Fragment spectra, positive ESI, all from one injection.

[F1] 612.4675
+++ 40-100%: 89.060 [C4H9O2+]
++ 10-40%: 85.101 [C6H13+], 87.044 [C4H7O2+], 133.086 [C6H13O3+], 177.112 [C8H17O4+]
+ 0-10%: 80.949, 91.925, 117.091 [C6H13O2+], 208.861, 358.859, 371.162, 371.230 [C16H35O9+], 545.342
Interpretation: C31H66NO10+; most likely C31H62O10 as [M+NH4]+. No structure assigned. Retention time: 687 s.

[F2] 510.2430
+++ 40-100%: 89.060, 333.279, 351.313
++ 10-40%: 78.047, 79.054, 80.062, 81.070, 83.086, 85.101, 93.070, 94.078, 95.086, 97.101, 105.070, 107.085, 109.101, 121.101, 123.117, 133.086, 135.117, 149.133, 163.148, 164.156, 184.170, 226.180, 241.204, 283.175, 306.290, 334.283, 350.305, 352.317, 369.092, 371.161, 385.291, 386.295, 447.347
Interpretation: Low-mass fragments fit 163.148 C12H19+, 149.133 C11H17+, 135.117 C10H15+, 123.117 C9H15+, 121.101 C9H13+, 109.101 C8H13+, 107.085 C8H11+, 105.070 C8H9+, 97.101 C7H13+, 95.086 C7H11+, 93.070 C7H9+, 89.060 C4H9O2+, 85.101 C6H13+, 83.086 C6H11+, 81.070 C6H9+, 79.054 C6H7+. Retention time: 679 s.

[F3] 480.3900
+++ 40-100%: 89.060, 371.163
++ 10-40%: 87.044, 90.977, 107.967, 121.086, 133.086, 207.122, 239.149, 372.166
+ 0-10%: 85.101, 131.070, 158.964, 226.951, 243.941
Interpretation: Low-mass fragments fit 121.086 C5H13O3+, 89.060 C4H9O2+, 87.044 C4H7O2+. Retention time: 688 s.

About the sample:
Source given for the study: environmental samples
MS platform: Q Exactive
Preparation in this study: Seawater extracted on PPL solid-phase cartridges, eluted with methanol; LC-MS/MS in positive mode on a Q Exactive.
Extract: PPL solid-phase extraction
Method: positive mode
Material: seawater dissolved organic matter
Data set: Marine DOM Hawaii K-Bay Survey
